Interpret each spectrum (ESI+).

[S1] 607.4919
[313.273 999] C19H37O3+
[351.252 658] C21H35O4+
[589.480 550] C37H65O5+ loss of H2O
[314.278 252]
[590.479 187]
[277.216 183] C18H29O2+
[483.363 177] C28H51O6+ loss of C9H16
[227.129 175] C12H19O4+
[352.255 160]
[604.458 124]
[137.096 100] C9H13O+
[259.212 100]
[296.238 94]
[278.225 87]
[193.159 84] C13H21O+
[306.242 83]
[353.261 80]
[605.498 80]
[159.114 78]
[149.132 77] C11H17+
[591.419 76]
[605.416 74]
[228.134 73]
[604.370 73]
[257.245 71] C16H33O2+
[95.084 70]
[150.133 65]
[315.288 64] C19H39O3+
Tentative composition C37H67O6+. Retention time: 517 s.

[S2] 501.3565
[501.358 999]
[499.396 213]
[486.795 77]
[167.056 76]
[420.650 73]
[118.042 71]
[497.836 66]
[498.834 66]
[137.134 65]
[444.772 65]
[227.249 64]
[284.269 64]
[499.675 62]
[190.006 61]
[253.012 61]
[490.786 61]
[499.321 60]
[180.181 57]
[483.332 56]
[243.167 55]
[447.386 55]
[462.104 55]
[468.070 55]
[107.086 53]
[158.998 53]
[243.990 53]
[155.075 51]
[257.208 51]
Tentative composition C26H49N2O7+. Another ion of the same compound would help confirm this. Retention time: 494 s.

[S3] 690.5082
[441.244 999]
[388.354 679]
[688.385 473]
[346.346 418] C24H44N+
[690.507 402] C37H73NO8P+ (precursor)
[257.213 372] C15H29O3+
[311.260 362]
[384.358 351]
[495.289 299]
[422.376 255] C23H53NO3P+
[688.500 246]
[344.329 225]
[687.389 212]
[389.364 202] C23H49O4+
[347.352 185]
[493.421 160]
[494.426 151]
[374.380 143] C26H48N+
[687.497 143]
[419.257 141] C21H40O6P+
[375.372 137]
[345.339 133]
[348.360 133] C24H46N+
[183.173 130] C12H23O+
[650.386 128]
[386.379 126] C27H48N+
[612.506 126] C36H71NO4P+ loss of CH2O4
[386.341 120]
Tentative composition C37H73NO8P+. (p = 0.57). Retention time: 643 s.

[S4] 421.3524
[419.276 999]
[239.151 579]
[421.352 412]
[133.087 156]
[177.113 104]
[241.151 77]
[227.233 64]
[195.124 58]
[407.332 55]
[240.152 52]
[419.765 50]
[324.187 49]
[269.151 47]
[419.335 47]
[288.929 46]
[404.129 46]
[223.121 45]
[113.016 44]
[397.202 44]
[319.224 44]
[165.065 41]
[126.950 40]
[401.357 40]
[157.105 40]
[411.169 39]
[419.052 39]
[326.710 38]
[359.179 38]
Tentative composition C23H49O6+. Retention time: 389 s.

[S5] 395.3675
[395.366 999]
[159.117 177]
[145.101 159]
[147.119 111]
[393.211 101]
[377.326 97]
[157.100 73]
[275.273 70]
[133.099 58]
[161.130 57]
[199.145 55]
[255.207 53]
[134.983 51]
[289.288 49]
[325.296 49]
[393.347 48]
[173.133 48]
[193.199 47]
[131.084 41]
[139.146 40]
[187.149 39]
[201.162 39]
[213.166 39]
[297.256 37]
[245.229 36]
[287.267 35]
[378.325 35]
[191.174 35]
Tentative composition C29H47+. Retention time: 446 s.

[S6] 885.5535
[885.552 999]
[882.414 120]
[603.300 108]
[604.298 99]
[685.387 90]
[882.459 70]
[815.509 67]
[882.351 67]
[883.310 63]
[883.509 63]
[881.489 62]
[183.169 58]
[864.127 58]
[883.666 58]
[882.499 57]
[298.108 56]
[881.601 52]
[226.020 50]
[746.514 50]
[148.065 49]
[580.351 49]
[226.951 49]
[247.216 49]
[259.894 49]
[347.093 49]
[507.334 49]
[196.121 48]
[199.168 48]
Tentative composition C55H73N4O6+. Another ion of the same compound would help confirm this. Retention time: 626 s.

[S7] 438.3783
[421.352 999] C23H49O6+ loss of NH3
[239.151 457] C10H23O6+ loss of C13H29N
[422.355 405]
[240.152 102]
[271.265 63]
[311.112 59]
[438.374 55] C23H52NO6+ (precursor)
[151.099 53]
[133.087 50]
[399.175 49]
[354.180 48]
[203.074 47]
[315.298 45]
[157.099 44]
[330.726 44]
[161.207 43]
[181.104 43]
[411.185 43]
[421.181 42]
[113.142 41]
[177.116 41]
[247.037 41]
[400.716 41]
[225.087 40]
[295.204 40]
[352.160 40]
[185.130 39]
[364.354 39]
Ion C23H52NO6+, likely [M+NH4]+ of C23H48O6; structure open. Likely class: Organooxygen compounds. A better scan would help confirm this. (p = 0.85). Retention time: 399 s.
Possible structures for C23H48O6 [M+NH4]+ (probability): 2-[2-[2-[2-(2-tridecoxyethoxy)ethoxy]ethoxy]ethoxy]ethanol, CCCCCCCCCCCCCOCCOCCOCCOCCOCCO 30% | none of these 70%

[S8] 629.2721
[539.240 999]
[540.242 633] C30H35N3NaO5+ loss of C6H3N
[629.270 444] C36H38N4NaO5+ (precursor)
[322.252 282]
[583.230 75] C34H32N4NaO4+ loss of C2H6O
[323.257 68]
[541.245 67]
[510.200 49]
[339.283 43]
[584.235 43]
[136.976 41]
[608.287 41]
[626.261 41]
[627.257 41]
[288.277 39]
[552.482 39]
[296.242 37]
[409.287 33]
[613.464 33]
[121.099 33]
[358.282 33]
[391.176 33]
[467.387 31]
[539.536 31]
[545.317 31]
[563.257 31]
[627.436 31]
[539.162 31]
Tentative composition C36H38N4NaO5+. (p = 0.77). Retention time: 534 s.

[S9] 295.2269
[277.217 999] C18H29O2+ loss of H2O
[278.219 333]
[259.205 302] C18H27O+ loss of 2 H2O
[171.102 236] C9H15O3+ loss of C9H16
[109.101 160] C8H13+ loss of C10H18O3
[295.227 131] C18H31O3+ (precursor)
[293.244 123]
[95.085 102] C7H11+
[137.097 101] C9H13O+ loss of C9H18O2
[241.195 97] C18H25+ loss of 3 H2O
[193.160 93] C13H21O+ loss of C5H10O2
[175.150 92]
[107.085 89] C8H11+ loss of C10H20O3
[149.133 84] C11H17+ loss of C7H14O3
[221.156 78] C14H21O2+ loss of C4H10O
[163.112 71] C11H15O+ loss of C7H16O2
[161.133 66] C12H17+ loss of C6H14O3
[155.106 54] C9H15O2+ loss of C9H16O
[160.135 54]
[293.212 53]
[122.933 46]
[214.917 46]
[211.170 45] C13H23O2+ loss of C5H8O
[151.113 44] C10H15O+ loss of C8H16O2
[243.937 44]
[195.136 44] C12H19O2+ loss of C6H12O
[163.148 43] C12H19+ loss of C6H12O3
[153.113 41]
Ion C18H31O3+, likely [M+H]+ of C18H30O3; structure open. (p = 0.83). Retention time: 280 s.

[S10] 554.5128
[554.512 999] C34H68NO4+ (precursor)
[536.501 687] C34H66NO3+ loss of H2O
[537.510 412]
[282.277 359] C18H36NO+
[264.269 299] C18H34N+
[551.358 204]
[518.491 146] C34H64NO2+ loss of 2 H2O
[552.358 120]
[265.268 109]
[121.100 107] C9H13+
[272.259 100] C16H34NO2+
[519.498 94]
[538.507 92]
[464.523 88] C32H66N+ loss of C2H2O4
[284.309 84]
[427.429 84] C31H55+ loss of C3H13NO4
[252.262 82]
[256.271 82]
[534.470 82]
[466.260 79]
[185.179 78]
[536.623 76]
[139.118 74]
[109.100 71] C8H13+
[266.277 71]
[495.486 71]
[200.121 70]
[238.249 70]
Probably Cer 34:1;O3, C34H67NO4, as [M+H]+. (p = 0.74). Retention time: 703 s.

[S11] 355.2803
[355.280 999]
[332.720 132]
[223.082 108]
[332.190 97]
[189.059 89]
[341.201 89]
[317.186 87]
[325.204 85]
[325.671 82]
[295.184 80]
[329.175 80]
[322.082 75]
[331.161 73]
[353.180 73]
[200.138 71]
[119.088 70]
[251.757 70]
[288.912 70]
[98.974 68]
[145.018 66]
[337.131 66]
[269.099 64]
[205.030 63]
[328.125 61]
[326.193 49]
Tentative composition C19H40NaO4+. Another ion of the same compound would help confirm this. Retention time: 423 s.

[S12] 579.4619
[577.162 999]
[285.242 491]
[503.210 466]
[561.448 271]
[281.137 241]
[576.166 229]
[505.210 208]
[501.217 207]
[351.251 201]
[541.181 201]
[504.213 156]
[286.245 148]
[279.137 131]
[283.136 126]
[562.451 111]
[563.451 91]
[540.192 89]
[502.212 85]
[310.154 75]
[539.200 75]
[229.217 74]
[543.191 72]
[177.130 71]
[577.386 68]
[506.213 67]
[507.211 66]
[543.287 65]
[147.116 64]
Tentative composition C35H63O6+. Much of the strong signal is not assigned to this ion. Retention time: 457 s.

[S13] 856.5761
[856.576 999] C44H83NNaO13+ (precursor)
[824.548 66] C43H79NNaO12+ loss of CH4O
[825.554 38]
[729.510 15]
[730.514 11]
[826.554 11]
[853.494 11]
Tentative composition C44H83NNaO13+. (p = 0.51). Retention time: 473 s.

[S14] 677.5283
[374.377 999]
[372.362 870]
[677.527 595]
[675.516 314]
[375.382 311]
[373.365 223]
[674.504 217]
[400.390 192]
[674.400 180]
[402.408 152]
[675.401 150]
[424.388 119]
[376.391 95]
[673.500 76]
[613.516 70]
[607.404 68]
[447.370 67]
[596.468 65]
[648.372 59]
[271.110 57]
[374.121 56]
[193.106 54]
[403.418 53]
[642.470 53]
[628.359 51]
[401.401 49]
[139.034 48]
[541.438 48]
Reads as inorganic or metal-containing ion. A better scan would help confirm this. (p = 0.54). Retention time: 720 s.

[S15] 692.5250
[441.247 999]
[386.378 300]
[313.272 282] C19H37O3+
[497.306 271]
[424.394 245]
[257.210 242] C15H29O3+
[495.438 195]
[426.409 160]
[419.268 157]
[690.426 135]
[690.508 125]
[388.394 123] C27H50N+
[376.397 122] C26H50N+
[384.357 83]
[496.440 79]
[185.044 77] C8H9O5+
[315.265 73] C22H35O+
[690.776 73]
[648.491 66] C35H71NO7P+ loss of C2H4O
[688.479 62]
[346.343 61] C24H44N+
[183.171 59]
[203.053 58]
[400.388 58]
[243.088 53]
[440.387 52]
[376.446 51]
[389.400 51]
Tentative composition C37H75NO8P+. (p = 0.57). Retention time: 687 s.

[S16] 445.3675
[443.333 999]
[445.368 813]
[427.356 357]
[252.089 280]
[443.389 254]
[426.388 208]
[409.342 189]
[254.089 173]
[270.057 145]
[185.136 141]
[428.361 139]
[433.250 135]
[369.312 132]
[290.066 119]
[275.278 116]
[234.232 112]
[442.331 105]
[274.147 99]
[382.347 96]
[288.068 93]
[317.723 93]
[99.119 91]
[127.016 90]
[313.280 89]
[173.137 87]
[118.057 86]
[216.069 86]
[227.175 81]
Tentative composition C29H49O3+. Much of the strong signal is not assigned to this ion. Retention time: 523 s.

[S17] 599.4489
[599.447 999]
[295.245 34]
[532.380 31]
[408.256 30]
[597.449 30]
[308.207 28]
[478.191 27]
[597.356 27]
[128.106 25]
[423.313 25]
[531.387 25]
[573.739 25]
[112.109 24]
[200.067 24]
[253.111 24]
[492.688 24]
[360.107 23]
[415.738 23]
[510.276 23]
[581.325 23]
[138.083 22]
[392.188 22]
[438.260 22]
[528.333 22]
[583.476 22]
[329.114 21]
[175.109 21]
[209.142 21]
Tentative composition C32H64NaO8+. Another ion of the same compound would help confirm this. Retention time: 435 s.

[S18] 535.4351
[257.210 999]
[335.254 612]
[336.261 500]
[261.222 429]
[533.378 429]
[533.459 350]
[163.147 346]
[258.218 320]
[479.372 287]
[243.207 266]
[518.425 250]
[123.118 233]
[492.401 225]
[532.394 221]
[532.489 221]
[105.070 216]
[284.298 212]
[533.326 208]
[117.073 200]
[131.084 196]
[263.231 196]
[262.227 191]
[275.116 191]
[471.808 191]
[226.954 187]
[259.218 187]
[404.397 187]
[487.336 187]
Tentative composition C33H59O5+. Retention time: 625 s.

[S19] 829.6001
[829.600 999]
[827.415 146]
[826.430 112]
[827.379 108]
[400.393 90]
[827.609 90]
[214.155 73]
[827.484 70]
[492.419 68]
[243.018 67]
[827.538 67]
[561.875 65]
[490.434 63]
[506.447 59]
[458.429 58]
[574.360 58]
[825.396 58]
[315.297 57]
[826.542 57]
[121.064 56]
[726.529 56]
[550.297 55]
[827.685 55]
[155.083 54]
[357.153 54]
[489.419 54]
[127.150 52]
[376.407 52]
Tentative composition C44H86NaO12+. Another ion of the same compound would help confirm this. Retention time: 712 s.

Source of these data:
Organism or sample type: Cyanobacteria
Acquired on: maXis
Preparation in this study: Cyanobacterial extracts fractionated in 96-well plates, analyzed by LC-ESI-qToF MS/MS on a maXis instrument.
Method: LC-ESI-qToF MS/MS, maXis
Project: Cyanobacteria
